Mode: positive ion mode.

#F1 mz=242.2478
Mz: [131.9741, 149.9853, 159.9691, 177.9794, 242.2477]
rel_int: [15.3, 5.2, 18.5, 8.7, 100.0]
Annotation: Composition C15H32NO+; not identified further. A better scan would help confirm this. tR 661 s.

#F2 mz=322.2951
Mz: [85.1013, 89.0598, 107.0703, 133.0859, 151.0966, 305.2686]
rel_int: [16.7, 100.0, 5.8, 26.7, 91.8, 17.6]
ann: ["C6H13+", null, "C4H11O3+", null, "C6H15O4+ (C11H25N lost)", "C17H37O4+ (NH3 lost)"]
Annotation: Tentatively 2-[2-(2-undecoxyethoxy)ethoxy]ethanol, CCCCCCCCCCCOCCOCCOCCO or a related isomer (C17H36O4, [M+NH4]+). Class: Organooxygen compounds. tR 640 s.
Possible structures for C17H36O4 [M+NH4]+ (probability): 0.69 2-[2-(2-undecoxyethoxy)ethoxy]ethanol, CCCCCCCCCCCOCCOCCOCCO | 0.07 2-[2-[2-(9-methyldecoxy)ethoxy]ethoxy]ethanol, CC(C)CCCCCCCCOCCOCCOCCO | 0.24 something else

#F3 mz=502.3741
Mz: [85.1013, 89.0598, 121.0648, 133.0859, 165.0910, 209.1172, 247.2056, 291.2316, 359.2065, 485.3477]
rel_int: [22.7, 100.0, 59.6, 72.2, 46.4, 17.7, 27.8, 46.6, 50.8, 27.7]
ann: ["C6H13+", null, "C8H9O+", null, "C10H13O2+", "C12H17O3+", "C17H27O+", null, "C18H31O7+ (C9H21N lost)", "C27H49O7+ (NH3 lost)"]
Annotation: Tentatively CCCCCCCCCc1ccc(OCCOCCOCCOCCOCCOCCO)cc1 or a related isomer (C27H48O7, [M+NH4]+). tR 642 s.
Possible structures for C27H48O7 [M+NH4]+ (probability): 0.21 CCCCCCC(C)(C)c1ccc(OCCOCCOCCOCCOCCOCCO)cc1 | 0.14 CCCCCCCCCc1ccc(OCCOCCOCCOCCOCCOCCO)cc1 | 0.65 something else

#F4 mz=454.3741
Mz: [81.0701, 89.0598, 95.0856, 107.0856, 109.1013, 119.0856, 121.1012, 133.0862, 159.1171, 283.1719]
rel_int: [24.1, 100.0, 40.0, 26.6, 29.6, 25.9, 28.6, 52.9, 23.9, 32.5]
ann: ["C6H9+", "C4H9O2+", "C7H11+", "C8H11+", "C8H13+", "C9H11+", "C9H13+", "C6H13O3+", "C12H15+", null]
Annotation: Tentatively CCCCCCCCCCCOCCOCCOCCOCCOCCOCCO or a related isomer (C23H48O7, [M+NH4]+). Class: Organooxygen compounds. A better scan would help confirm this. tR 639 s.
Possible structures for C23H48O7 [M+NH4]+ (probability): 0.61 CCCCCCCCCCCOCCOCCOCCOCCOCCOCCO | 0.39 something else

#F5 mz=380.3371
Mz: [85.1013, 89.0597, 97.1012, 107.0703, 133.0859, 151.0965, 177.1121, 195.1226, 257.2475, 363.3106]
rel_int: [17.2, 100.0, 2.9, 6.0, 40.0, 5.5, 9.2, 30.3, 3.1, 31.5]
ann: ["C6H13+", null, null, "C4H11O3+", null, "C6H15O4+", null, "C8H19O5+ (C12H27N lost)", null, "C20H43O5+ (NH3 lost)"]
Annotation: Likely 3,6,9,12-Tetraoxatetracosan-1-ol, CCCCCCCCCCCCOCCOCCOCCOCCO or a close isomer (C20H42O5, [M+NH4]+). tR 653 s.
Possible structures for C20H42O5 [M+NH4]+ (probability): 0.83 3,6,9,12-Tetraoxatetracosan-1-ol, CCCCCCCCCCCCOCCOCCOCCOCCO | 0.06 2-[2-[2-[2-(3-methylundecoxy)ethoxy]ethoxy]ethoxy]ethanol, CCCCCCCCC(C)CCOCCOCCOCCOCCO | 0.11 something else

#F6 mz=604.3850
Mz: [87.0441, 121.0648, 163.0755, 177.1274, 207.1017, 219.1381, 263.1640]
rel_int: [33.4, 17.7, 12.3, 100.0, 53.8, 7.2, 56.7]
ann: ["C4H7O2+", "C8H9O+", "C10H11O2+", "C12H17O+ (*Cc1cc(C)c(O)c(C(C)(C)C)c1)", "C12H15O3+", "C14H19O2+ (*C(=O)CCc1cc(C)c(O)c(C(C)(C)C)c1)", "C16H23O3+ (*CCOC(=O)CCc1cc(C)c(O)c(C(C)(C)C)c1)"]
Annotation: [M+NH4]+ of C34H50O8, probably Cc1cc(CCC(=O)OCCOCCOCCOC(=O)CCc2cc(C)c(O)c(C(C)(C)C)c2)cc(C(C)(C)C)c1O. Class: Benzene and substituted derivatives. tR 646 s.
Possible structures for C34H50O8 [M+NH4]+ (probability): 0.85 Cc1cc(CCC(=O)OCCOCCOCCOC(=O)CCc2cc(C)c(O)c(C(C)(C)C)c2)cc(C(C)(C)C)c1O | 0.15 something else

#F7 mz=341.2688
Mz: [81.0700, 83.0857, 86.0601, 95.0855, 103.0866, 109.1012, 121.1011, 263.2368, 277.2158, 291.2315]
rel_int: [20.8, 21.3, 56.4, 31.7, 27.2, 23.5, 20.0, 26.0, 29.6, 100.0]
ann: ["C6H9+", "C6H11+", null, "C7H11+", null, "C8H13+", "C9H13+", "C18H31O+ (C2H6O3 lost)", "C18H29O2+ (C2H8O2 lost)", "C19H31O2+ (CH6O2 lost)"]
Annotation: C20H37O4+; most likely C20H36O4 as [M+H]+. No structure assigned. tR 652 s.

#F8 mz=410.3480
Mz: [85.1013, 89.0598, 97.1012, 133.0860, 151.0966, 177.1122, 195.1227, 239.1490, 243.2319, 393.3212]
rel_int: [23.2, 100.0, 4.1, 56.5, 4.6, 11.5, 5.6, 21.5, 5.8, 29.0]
ann: ["C6H13+", null, "C7H13+", null, "C6H15O4+", null, "C8H19O5+", "C10H23O6+ (C11H25N lost)", null, "C21H45O6+ (NH3 lost)"]
Annotation: Tentatively 2-[2-[2-[2-(2-undecoxyethoxy)ethoxy]ethoxy]ethoxy]ethanol, CCCCCCCCCCCOCCOCCOCCOCCOCCO or a related isomer (C21H44O6, [M+NH4]+). tR 638 s.
Possible structures for C21H44O6 [M+NH4]+ (probability): 0.66 2-[2-[2-[2-(2-undecoxyethoxy)ethoxy]ethoxy]ethoxy]ethanol, CCCCCCCCCCCOCCOCCOCCOCCOCCO | 0.05 CC(C)CCCCCCCCOCCOCCOCCOCCOCCO | 0.29 something else

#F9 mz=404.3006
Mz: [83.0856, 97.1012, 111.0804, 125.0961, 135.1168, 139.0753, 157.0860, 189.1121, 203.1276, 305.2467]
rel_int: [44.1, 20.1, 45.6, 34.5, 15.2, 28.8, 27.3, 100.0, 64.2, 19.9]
ann: ["C6H11+", "C7H13+", "C7H11O+", "C8H13O+", "C10H15+", "C8H11O2+", "C8H13O3+", "C9H17O4+", "C10H19O4+", "C20H33O2+ (CH9NO4 lost)"]
Annotation: C21H42NO6+; most likely C21H38O6 as [M+NH4]+. No structure assigned. tR 653 s.

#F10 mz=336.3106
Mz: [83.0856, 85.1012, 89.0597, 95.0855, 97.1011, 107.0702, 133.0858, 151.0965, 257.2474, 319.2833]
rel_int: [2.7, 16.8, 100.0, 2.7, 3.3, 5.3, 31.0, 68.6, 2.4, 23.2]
ann: [null, "C6H13+", null, null, null, "C4H11O3+", null, "C6H15O4+ (C12H27N lost)", null, "C18H39O4+ (NH3 lost)"]
Annotation: Likely Triethylene Glycol Monododecyl Ether, CCCCCCCCCCCCOCCOCCOCCO or a close isomer (C18H38O4, [M+NH4]+). tR 655 s.
Possible structures for C18H38O4 [M+NH4]+ (probability): 0.72 Triethylene Glycol Monododecyl Ether, CCCCCCCCCCCCOCCOCCOCCO | 0.06 2-[2-[2-(10-methylundecoxy)ethoxy]ethoxy]ethanol, CC(C)CCCCCCCCCOCCOCCOCCO | 0.05 2-[2-[2-(3-methylundecoxy)ethoxy]ethoxy]ethanol, CCCCCCCCC(C)CCOCCOCCOCCO | 0.04 2-[2-[2-(9-methylundecoxy)ethoxy]ethoxy]ethanol, CCC(C)CCCCCCCCOCCOCCOCCO | 0.03 2-[2-[2-(5-methylundecoxy)ethoxy]ethoxy]ethanol, CCCCCCC(C)CCCCOCCOCCOCCO | 0.10 something else

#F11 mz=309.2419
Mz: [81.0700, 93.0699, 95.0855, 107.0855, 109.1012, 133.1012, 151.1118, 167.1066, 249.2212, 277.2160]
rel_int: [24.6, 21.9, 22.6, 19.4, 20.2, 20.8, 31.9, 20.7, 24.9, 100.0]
ann: ["C6H9+", "C7H9+", "C7H11+", "C8H11+", "C8H13+", "C10H13+ (C9H20O3 lost)", "C10H15O+ (C9H18O2 lost)", "C10H15O2+ (C9H18O lost)", "C17H29O+ (C2H4O2 lost)", "C18H29O2+ (CH4O lost)"]
Annotation: Probably FA 18:3;O methyl ester, C19H32O3, as [M+H]+. tR 657 s.

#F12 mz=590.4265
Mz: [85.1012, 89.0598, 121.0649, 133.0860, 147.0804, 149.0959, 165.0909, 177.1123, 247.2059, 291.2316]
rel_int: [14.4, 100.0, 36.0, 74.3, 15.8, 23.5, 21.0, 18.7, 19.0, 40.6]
ann: ["C6H13+", null, "C8H9O+", null, "C10H11O+", "C10H13O+", "C10H13O2+", null, "C17H27O+", "C19H31O2+"]
Annotation: Tentatively CCCCCCCCCc1ccc(OCCOCCOCCOCCOCCOCCOCCOCCO)cc1 or a related isomer (C31H56O9, [M+NH4]+). Class: Phenol ethers. tR 641 s.
Possible structures for C31H56O9 [M+NH4]+ (probability): 0.30 CCCCCCCCCc1ccc(OCCOCCOCCOCCOCCOCCOCCOCCO)cc1 | 0.20 CCCCCCC(C)(C)c1ccc(OCCOCCOCCOCCOCCOCCOCCOCCO)cc1 | 0.50 something else

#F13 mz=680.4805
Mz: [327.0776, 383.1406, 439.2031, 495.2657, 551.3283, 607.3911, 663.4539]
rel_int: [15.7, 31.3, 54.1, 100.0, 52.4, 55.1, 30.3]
ann: ["C18H16O4P+", "C22H24O4P+", "C26H32O4P+", "C30H40O4P+ (C12H27N lost)", "C34H48O4P+ (C8H19N lost)", "C38H56O4P+ (C4H11N lost)", "C42H64O4P+ (NH3 lost)"]
Annotation: [M+NH4]+ of C42H63O4P, probably Tris(2,4-di-tert-butylphenyl)phosphate, CC(C)(C)c1ccc(OP(=O)(Oc2ccc(C(C)(C)C)cc2C(C)(C)C)Oc2ccc(C(C)(C)C)cc2C(C)(C)C)c(C(C)(C)C)c1. tR 663 s.
Possible structures for C42H63O4P [M+NH4]+ (probability): 0.84 Tris(2,4-di-tert-butylphenyl)phosphate, CC(C)(C)c1ccc(OP(=O)(Oc2ccc(C(C)(C)C)cc2C(C)(C)C)Oc2ccc(C(C)(C)C)cc2C(C)(C)C)c(C(C)(C)C)c1 | 0.16 something else

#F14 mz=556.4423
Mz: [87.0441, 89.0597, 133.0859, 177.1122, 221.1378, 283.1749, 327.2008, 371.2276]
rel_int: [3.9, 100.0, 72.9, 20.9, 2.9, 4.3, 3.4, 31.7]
ann: [null, "C4H9O2+", "C6H13O3+", "C8H17O4+", null, "C12H27O7+", null, "C16H35O9+ (C12H27N lost)"]
Annotation: Likely Octaethylene glycol monododecyl ether, CCCCCCCCCCCCOCCOCCOCCOCCOCCOCCOCCOCCO or a close isomer (C28H58O9, [M+NH4]+). Class: Organooxygen compounds. tR 634 s.
Possible structures for C28H58O9 [M+NH4]+ (probability): 0.75 Octaethylene glycol monododecyl ether, CCCCCCCCCCCCOCCOCCOCCOCCOCCOCCOCCOCCO | 0.25 something else

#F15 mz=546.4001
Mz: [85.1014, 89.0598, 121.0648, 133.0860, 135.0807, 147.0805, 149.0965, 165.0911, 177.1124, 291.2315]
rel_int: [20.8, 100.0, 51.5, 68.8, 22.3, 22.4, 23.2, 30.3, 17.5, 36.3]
ann: ["C6H13+", null, "C8H9O+", null, "C9H11O+", "C10H11O+", "C10H13O+", "C10H13O2+", null, "C19H31O2+"]
Annotation: Tentatively CCCCCCCCCc1ccc(OCCOCCOCCOCCOCCOCCOCCO)cc1 or a related isomer (C29H52O8, [M+NH4]+). tR 643 s.
Possible structures for C29H52O8 [M+NH4]+ (probability): 0.21 CCCCCCCCCc1ccc(OCCOCCOCCOCCOCCOCCOCCO)cc1 | 0.11 CCCCCCC(C)(C)c1ccc(OCCOCCOCCOCCOCCOCCOCCO)cc1 | 0.05 CCCCCCCCCc1ccccc1OCCOCCOCCOCCOCCOCCOCCO | 0.04 CCC(C)CCC(CC)c1ccc(OCCOCCOCCOCCOCCOCCOCCO)cc1 | 0.59 something else

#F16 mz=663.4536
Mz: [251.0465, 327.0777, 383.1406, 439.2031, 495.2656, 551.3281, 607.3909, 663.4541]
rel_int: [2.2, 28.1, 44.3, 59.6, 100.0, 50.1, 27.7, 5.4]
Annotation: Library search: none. Tentative formulas, best first: C42H64O4P+, score 0.74. If right, neutral C42H63O4P, [M+H]+. Under C42H64O4P+: peaks explained: 607.3909 C38H56O4P+, 551.3281 C34H48O4P+, 495.2656 C30H40O4P+, 439.2031 C26H32O4P+, 383.1406 C22H24O4P+, 327.0777 C18H16O4P+. Neutral losses: C4H8 to 607.3909. tR 657 s.

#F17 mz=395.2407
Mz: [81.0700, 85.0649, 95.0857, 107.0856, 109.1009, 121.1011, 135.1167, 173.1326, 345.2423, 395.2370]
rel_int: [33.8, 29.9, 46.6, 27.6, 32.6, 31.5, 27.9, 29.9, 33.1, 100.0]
ann: ["C6H9+", "C5H9O+", "C7H11+", "C8H11+", "C8H13+", "C9H13+", "C10H15+", "C13H17+", null, "precursor"]
Annotation: C20H36NaO6+; most likely C20H36O6 as [M+Na]+. No structure assigned. tR 648 s.

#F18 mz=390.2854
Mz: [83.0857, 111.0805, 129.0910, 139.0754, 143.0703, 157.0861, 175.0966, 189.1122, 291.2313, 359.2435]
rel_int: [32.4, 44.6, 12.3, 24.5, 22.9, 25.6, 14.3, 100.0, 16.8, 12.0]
ann: ["C6H11+", "C7H11O+", "C7H13O2+", "C8H11O2+", "C7H11O3+", "C8H13O3+", "C8H15O4+", "C9H17O4+", "C19H31O2+ (CH9NO4 lost)", "C19H35O6+ (CH5N lost)"]
Annotation: C20H40NO6+; most likely C20H36O6 as [M+NH4]+. No structure assigned. tR 644 s.

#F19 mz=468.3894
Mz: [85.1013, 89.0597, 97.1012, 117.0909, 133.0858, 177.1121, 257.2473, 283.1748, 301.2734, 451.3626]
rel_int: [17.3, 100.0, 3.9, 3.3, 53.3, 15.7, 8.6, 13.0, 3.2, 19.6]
ann: ["C6H13+", null, null, null, null, null, "C16H33O2+", "C12H27O7+ (C12H27N lost)", null, "C24H51O7+ (NH3 lost)"]
Annotation: C24H54NO7+; most likely C24H50O7 as [M+NH4]+. No structure assigned. Class: Organooxygen compounds. tR 653 s.
Possible structures for C24H50O7 [M+NH4]+ (probability): 0.38 Hexaethylene glycol monododecyl ether, CCCCCCCCCCCCOCCOCCOCCOCCOCCOCCO | 0.05 CCCCCCCCCCC(C)OCCOCCOCCOCCOCCOCCO (in silico) | 0.57 something else

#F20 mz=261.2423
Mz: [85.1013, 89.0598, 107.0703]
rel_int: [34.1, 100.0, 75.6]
ann: ["C6H13+ (C9H20O3 lost)", null, "C4H11O3+ (C11H22 lost)"]
Annotation: Likely 2-(2-undecoxyethoxy)ethanol, CCCCCCCCCCCOCCOCCO or a close isomer (C15H32O3, [M+H]+). tR 641 s.
Possible structures for C15H32O3 [M+H]+ (probability): 0.72 2-(2-undecoxyethoxy)ethanol, CCCCCCCCCCCOCCOCCO | 0.28 something else

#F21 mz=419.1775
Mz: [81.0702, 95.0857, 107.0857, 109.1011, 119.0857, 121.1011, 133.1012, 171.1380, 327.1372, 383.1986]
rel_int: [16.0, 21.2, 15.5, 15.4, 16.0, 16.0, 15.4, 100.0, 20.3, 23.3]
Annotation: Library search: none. No confident formula. Low-mass fragments fit 171.1380 C10H19O2+, 133.1012 C10H13+, 121.1011 C9H13+, 119.0857 C9H11+, 109.1011 C8H13+, 107.0857 C8H11+, 95.0857 C7H11+, 81.0702 C6H9+. tR 644 s.

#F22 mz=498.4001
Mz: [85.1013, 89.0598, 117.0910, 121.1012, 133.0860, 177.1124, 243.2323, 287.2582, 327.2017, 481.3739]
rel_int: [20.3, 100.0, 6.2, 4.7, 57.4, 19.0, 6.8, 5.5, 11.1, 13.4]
ann: ["C6H13+", "C4H9O2+", "C6H13O2+", "C9H13+", "C6H13O3+", "C8H17O4+", "C15H31O2+", null, "C14H31O8+ (C11H25N lost)", "C25H53O8+ (NH3 lost)"]
Annotation: Tentatively CCCCCCCCCCCOCCOCCOCCOCCOCCOCCOCCO or a related isomer (C25H52O8, [M+NH4]+). tR 637 s.
Possible structures for C25H52O8 [M+NH4]+ (probability): 0.54 CCCCCCCCCCCOCCOCCOCCOCCOCCOCCOCCO | 0.46 something else

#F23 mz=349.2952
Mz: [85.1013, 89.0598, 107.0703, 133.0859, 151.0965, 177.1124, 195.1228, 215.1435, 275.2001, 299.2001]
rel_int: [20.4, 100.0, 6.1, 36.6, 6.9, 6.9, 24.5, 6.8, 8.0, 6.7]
ann: ["C6H13+", null, "C4H11O3+", null, "C6H15O4+ (C13H26O lost)", null, "C8H19O5+ (C11H22 lost)", null, null, null]
Annotation: Tentatively 2-[2-[2-(2-undecoxyethoxy)ethoxy]ethoxy]ethanol, CCCCCCCCCCCOCCOCCOCCOCCO or a related isomer (C19H40O5, [M+H]+). tR 640 s.
Possible structures for C19H40O5 [M+H]+ (probability): 0.53 2-[2-[2-(2-undecoxyethoxy)ethoxy]ethoxy]ethanol, CCCCCCCCCCCOCCOCCOCCOCCO | 0.05 2-[2-[2-[2-(3-methyldecoxy)ethoxy]ethoxy]ethoxy]ethanol, CCCCCCCC(C)CCOCCOCCOCCOCCO | 0.42 something else

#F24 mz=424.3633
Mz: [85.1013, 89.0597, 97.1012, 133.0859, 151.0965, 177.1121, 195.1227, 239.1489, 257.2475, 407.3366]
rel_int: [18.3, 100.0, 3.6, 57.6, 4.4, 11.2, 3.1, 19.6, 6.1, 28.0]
ann: ["C6H13+", null, null, null, "C6H15O4+", null, null, "C10H23O6+ (C12H27N lost)", null, "C22H47O6+ (NH3 lost)"]
Annotation: Likely Laureth-5, CCCCCCCCCCCCOCCOCCOCCOCCOCCO or a close isomer (C22H46O6, [M+NH4]+). Class: Organooxygen compounds. tR 654 s.
Possible structures for C22H46O6 [M+NH4]+ (probability): 0.82 Laureth-5, CCCCCCCCCCCCOCCOCCOCCOCCOCCO | 0.18 something else

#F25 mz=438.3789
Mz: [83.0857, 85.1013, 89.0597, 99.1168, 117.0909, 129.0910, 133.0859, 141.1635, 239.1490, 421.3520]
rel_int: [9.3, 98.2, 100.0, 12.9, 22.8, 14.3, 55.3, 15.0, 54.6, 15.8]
ann: ["C6H11+", "C6H13+", null, "C7H15+", "C6H13O2+", "C7H13O2+", null, "C10H21+", "C10H23O6+ (C13H29N lost)", "C23H49O6+ (NH3 lost)"]
Annotation: Tentatively 2-[2-[2-[2-(2-tridecoxyethoxy)ethoxy]ethoxy]ethoxy]ethanol, CCCCCCCCCCCCCOCCOCCOCCOCCOCCO or a related isomer (C23H48O6, [M+NH4]+). tR 663 s.
Possible structures for C23H48O6 [M+NH4]+ (probability): 0.29 2-[2-[2-[2-(2-tridecoxyethoxy)ethoxy]ethoxy]ethoxy]ethanol, CCCCCCCCCCCCCOCCOCCOCCOCCOCCO | 0.71 something else

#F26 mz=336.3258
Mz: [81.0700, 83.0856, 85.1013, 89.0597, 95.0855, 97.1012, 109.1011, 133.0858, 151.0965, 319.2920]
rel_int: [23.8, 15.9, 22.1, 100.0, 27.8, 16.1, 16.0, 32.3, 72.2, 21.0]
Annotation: Composition C22H42NO+; not identified further. May be an in-source fragment. Some main peaks are unassigned, so the spectrum may be mixed. tR 656 s.

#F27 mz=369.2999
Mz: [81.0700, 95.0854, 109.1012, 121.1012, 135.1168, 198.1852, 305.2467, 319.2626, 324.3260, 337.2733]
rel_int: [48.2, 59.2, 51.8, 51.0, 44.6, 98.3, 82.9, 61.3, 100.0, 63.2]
ann: ["C6H9+", "C7H11+", "C8H13+", "C9H13+", "C10H15+", null, "C20H33O2+ (C2H8O2 lost)", "C21H35O2+ (CH6O2 lost)", null, "C21H37O3+ (CH4O lost)"]
Annotation: Ion formula probably C22H41O4+. tR 656 s.

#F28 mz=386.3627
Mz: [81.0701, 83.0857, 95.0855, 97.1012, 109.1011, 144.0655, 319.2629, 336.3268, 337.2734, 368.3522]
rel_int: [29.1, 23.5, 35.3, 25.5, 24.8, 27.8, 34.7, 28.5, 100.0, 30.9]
ann: ["C6H9+", "C6H11+", "C7H11+", "C7H13+", "C8H13+", null, null, "C22H42NO+ (CH6O2 lost)", null, "C23H46NO2+ (H2O lost)"]
Annotation: Ion formula probably C23H48NO3+. A better scan would help confirm this. tR 658 s.

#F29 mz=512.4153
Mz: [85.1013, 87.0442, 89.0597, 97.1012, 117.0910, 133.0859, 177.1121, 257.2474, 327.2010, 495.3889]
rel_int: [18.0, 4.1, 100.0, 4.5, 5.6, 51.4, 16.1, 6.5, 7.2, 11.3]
ann: ["C6H13+", "C4H7O2+", "C4H9O2+", "C7H13+", "C6H13O2+", "C6H13O3+", "C8H17O4+", "C16H33O2+", "C14H31O8+ (C12H27N lost)", "C26H55O8+ (NH3 lost)"]
Annotation: Likely Dodecylheptaglycol, CCCCCCCCCCCCOCCOCCOCCOCCOCCOCCOCCO or a close isomer (C26H54O8, [M+NH4]+). tR 651 s.
Possible structures for C26H54O8 [M+NH4]+ (probability): 0.70 Dodecylheptaglycol, CCCCCCCCCCCCOCCOCCOCCOCCOCCOCCOCCO | 0.30 something else

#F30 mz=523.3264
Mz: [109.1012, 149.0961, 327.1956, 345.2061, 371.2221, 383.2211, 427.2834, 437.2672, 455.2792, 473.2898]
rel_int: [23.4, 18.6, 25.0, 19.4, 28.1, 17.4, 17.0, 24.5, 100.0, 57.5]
ann: ["C8H13+", "C10H13O+", null, "C21H29O4+ (C8H18O4 lost)", null, null, "C27H39O4+ (C2H8O4 lost)", "C28H37O4+ (CH10O4 lost)", "C28H39O5+ (CH8O3 lost)", "C28H41O6+ (CH6O2 lost)"]
Annotation: C29H47O8+; most likely C29H46O8 as [M+H]+. No structure assigned. tR 651 s.

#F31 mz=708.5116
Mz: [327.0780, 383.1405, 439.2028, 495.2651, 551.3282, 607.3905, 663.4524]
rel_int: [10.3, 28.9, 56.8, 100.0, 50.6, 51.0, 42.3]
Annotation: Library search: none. Tentative formulas, best first: C44H71NO4P+, score 0.12. Neutral losses: C2H7N to 663.4524. tR 661 s.

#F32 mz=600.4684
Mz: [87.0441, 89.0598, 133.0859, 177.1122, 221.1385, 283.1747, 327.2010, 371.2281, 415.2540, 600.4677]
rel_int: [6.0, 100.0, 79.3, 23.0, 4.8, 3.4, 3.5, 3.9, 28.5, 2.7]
ann: ["C4H7O2+", "C4H9O2+", "C6H13O3+", "C8H17O4+", "C10H21O5+", null, null, null, "C18H39O10+ (C12H27N lost)", "precursor"]
Annotation: Likely Polidocanol, CCCCCCCCCCCCOCCOCCOCCOCCOCCOCCOCCOCCOCCO or a close isomer (C30H62O10, [M+NH4]+). Class: Organooxygen compounds. tR 635 s.
Possible structures for C30H62O10 [M+NH4]+ (probability): 0.86 Polidocanol, CCCCCCCCCCCCOCCOCCOCCOCCOCCOCCOCCOCCOCCO | 0.14 something else

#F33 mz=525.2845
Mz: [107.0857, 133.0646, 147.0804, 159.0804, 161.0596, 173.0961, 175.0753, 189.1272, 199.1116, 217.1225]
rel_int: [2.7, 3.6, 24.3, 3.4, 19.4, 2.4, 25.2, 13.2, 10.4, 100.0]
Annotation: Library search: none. Tentative formulas, best first: C31H41O7+, score 0.86; C23H45N2O9S+, score 0.10. Under C31H41O7+: peaks explained: 217.1225 C14H17O2+, 199.1116 C14H15O+, 189.1272 C13H17O+, 175.0753 C11H11O2+, 161.0596 C10H9O2+, 147.0804 C10H11O+. tR 661 s.

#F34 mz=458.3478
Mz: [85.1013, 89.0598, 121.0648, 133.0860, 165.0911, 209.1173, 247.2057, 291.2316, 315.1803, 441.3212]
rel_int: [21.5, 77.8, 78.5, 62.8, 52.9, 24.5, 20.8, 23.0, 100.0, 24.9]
ann: ["C6H13+", null, "C8H9O+", null, "C10H13O2+", "C12H17O3+", "C17H27O+", null, "C16H27O6+ (C9H21N lost)", "C25H45O6+ (NH3 lost)"]
Annotation: Tentatively CCCCCCCCCc1ccc(OCCOCCOCCOCCOCCO)cc1 or a related isomer (C25H44O6, [M+NH4]+). tR 642 s.
Possible structures for C25H44O6 [M+NH4]+ (probability): 0.28 CCCCCCC(C)(C)c1ccc(OCCOCCOCCOCCOCCO)cc1 | 0.14 CCCCCCCCCc1ccc(OCCOCCOCCOCCOCCO)cc1 | 0.58 something else

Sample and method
Source given for the study: environmental samples
MS platform: Q Exactive
Preparation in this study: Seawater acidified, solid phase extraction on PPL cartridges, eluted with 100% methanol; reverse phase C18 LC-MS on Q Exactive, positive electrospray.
Extract: solid phase extraction (PPL), methanol
Material: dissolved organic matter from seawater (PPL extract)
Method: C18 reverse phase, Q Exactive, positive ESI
Data set: Lab ETNP 2017 and 2018
